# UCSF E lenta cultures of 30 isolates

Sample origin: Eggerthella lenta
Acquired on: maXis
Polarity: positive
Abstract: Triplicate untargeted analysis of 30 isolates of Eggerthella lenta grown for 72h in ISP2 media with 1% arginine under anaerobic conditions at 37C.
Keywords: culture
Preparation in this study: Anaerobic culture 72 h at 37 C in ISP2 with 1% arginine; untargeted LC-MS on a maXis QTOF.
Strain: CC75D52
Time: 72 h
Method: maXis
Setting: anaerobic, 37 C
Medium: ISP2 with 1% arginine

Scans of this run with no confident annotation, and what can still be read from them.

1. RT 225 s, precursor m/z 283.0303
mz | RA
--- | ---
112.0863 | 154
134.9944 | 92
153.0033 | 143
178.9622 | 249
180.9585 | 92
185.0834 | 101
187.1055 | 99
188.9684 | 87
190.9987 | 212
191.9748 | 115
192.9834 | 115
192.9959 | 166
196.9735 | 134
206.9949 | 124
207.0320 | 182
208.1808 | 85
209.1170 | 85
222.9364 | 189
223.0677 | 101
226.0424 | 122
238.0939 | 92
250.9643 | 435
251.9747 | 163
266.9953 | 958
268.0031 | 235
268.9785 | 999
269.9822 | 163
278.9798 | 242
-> Reads as inorganic or metal-containing ion. A better scan would help confirm this.

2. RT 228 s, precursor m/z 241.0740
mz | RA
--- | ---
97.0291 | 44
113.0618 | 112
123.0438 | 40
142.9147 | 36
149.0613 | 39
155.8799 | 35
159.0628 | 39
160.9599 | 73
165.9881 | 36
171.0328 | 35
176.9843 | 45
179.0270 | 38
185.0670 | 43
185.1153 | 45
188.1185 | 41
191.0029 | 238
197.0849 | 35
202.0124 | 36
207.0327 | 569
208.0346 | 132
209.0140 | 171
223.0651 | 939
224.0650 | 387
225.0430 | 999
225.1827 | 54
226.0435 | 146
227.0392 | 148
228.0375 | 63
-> Reads as siloxane background ion.

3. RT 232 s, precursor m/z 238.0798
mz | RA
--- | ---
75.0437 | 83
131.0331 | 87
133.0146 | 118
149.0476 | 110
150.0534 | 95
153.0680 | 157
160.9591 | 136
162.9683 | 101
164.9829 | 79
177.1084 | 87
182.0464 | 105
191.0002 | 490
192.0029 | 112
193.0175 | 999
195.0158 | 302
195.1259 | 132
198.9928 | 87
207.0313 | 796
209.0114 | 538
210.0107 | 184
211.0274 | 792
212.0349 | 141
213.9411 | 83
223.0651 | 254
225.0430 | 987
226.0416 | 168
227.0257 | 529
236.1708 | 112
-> Reads as calcium adduct ion (CaC10H18N2S+). A better scan would help confirm this.

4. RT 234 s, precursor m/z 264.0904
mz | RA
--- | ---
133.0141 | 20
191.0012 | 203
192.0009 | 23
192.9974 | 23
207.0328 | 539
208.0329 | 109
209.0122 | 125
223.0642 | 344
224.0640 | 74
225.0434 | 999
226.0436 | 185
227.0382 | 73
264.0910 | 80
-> Reads as siloxane background ion.

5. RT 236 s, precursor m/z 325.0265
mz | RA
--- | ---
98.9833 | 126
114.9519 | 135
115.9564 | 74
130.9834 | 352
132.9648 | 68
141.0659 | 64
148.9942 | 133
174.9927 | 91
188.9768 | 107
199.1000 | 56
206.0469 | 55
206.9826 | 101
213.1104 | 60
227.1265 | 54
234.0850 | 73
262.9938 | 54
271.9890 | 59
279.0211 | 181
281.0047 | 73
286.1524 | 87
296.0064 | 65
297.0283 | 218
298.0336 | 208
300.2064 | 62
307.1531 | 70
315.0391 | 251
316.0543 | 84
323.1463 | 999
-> Reads as siloxane background ion. A better scan would help confirm this.

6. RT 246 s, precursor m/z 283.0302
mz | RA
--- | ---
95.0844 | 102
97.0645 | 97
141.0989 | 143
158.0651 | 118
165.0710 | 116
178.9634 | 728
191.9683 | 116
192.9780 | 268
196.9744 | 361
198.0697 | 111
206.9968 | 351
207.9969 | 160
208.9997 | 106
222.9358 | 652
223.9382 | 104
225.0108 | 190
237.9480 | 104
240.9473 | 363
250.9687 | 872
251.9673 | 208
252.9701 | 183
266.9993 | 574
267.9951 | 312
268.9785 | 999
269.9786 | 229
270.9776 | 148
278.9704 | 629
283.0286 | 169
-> Reads as inorganic or metal-containing ion.

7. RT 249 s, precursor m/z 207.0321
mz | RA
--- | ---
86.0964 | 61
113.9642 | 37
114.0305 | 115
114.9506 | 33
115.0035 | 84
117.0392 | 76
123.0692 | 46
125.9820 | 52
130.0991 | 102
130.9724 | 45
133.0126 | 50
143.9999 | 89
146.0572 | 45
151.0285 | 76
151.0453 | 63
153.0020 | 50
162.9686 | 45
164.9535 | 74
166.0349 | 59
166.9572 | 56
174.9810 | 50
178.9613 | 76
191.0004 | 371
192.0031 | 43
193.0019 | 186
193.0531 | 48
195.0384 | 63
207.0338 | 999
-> Low-mass fragments fit 115.0035 C4H3O4+. No formula scored well. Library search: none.

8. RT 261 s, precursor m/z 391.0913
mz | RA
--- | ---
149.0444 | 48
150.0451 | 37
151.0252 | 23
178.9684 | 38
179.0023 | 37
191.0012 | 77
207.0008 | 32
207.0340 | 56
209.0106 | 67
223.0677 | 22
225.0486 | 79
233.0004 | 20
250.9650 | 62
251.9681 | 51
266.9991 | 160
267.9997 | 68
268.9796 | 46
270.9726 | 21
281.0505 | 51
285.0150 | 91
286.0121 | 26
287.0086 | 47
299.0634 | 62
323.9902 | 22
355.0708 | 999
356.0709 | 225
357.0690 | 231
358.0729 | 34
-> Reads as siloxane background ion.

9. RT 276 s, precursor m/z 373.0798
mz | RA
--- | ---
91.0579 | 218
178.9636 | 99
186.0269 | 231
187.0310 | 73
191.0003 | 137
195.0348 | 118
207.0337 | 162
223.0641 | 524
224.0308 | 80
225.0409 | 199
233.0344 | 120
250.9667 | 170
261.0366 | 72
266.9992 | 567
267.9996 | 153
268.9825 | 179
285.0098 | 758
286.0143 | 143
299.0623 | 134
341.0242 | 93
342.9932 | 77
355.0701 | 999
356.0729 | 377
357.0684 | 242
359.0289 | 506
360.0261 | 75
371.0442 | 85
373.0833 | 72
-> Reads as siloxane background ion.

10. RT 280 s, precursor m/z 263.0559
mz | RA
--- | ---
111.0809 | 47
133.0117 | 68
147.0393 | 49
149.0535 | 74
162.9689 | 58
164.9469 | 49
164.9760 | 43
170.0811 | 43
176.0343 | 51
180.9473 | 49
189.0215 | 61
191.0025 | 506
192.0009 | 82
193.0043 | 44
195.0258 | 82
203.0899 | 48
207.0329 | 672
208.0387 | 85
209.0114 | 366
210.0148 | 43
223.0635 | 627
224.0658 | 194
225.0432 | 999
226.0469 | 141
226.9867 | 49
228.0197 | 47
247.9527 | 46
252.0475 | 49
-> Reads as siloxane background ion.

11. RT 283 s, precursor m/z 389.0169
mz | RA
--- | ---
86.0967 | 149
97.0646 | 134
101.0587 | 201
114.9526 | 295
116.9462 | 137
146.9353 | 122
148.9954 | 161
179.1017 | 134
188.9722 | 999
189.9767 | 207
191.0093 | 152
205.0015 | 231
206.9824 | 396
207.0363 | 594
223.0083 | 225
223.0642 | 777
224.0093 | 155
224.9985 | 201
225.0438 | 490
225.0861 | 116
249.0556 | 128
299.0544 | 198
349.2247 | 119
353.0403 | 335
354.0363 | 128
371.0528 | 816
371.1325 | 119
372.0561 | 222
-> Losses from the precursor: HCl to 353.0403. Low-mass fragments fit 86.0967 C5H12N+. No formula scored well. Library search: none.

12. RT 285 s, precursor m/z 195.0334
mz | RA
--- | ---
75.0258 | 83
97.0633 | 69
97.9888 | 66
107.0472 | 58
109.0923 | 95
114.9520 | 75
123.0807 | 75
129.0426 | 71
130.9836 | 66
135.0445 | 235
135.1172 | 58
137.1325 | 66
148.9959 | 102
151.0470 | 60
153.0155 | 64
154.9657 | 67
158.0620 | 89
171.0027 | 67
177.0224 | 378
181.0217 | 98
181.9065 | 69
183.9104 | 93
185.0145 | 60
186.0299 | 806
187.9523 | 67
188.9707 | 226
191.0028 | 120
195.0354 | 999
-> Losses from the precursor: H2O to 177.0224. No formula scored well. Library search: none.

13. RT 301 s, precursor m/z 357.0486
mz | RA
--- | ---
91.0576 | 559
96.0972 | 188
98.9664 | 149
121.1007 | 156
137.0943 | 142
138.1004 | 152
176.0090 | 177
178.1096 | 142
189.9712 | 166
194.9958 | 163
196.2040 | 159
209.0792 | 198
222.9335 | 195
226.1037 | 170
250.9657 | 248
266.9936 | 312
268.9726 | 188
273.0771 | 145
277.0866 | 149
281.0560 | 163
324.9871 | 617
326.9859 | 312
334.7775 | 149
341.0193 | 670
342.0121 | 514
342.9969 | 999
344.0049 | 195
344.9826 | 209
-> Losses from the precursor: C6H10O5 to 194.9958. Low-mass fragments fit 121.1007 C9H13+. No formula scored well. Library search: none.

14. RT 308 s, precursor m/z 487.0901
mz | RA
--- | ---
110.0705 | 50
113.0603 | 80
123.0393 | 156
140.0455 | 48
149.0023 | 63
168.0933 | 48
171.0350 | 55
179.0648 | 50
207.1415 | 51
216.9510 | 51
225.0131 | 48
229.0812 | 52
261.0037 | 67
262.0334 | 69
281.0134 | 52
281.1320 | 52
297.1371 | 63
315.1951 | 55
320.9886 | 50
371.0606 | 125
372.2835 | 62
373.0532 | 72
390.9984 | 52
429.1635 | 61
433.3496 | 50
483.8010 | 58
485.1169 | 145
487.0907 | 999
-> Low-mass fragments fit 140.0455 C5H6N3O2+, 113.0603 C6H9O2+. No formula scored well. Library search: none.

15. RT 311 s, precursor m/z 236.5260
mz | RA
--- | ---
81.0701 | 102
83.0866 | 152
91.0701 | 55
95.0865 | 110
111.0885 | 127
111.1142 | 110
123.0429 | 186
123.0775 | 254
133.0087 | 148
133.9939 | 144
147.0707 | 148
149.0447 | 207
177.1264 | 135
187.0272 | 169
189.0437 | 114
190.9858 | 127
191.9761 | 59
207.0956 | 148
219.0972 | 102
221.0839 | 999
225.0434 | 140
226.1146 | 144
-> No formula scored well. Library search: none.
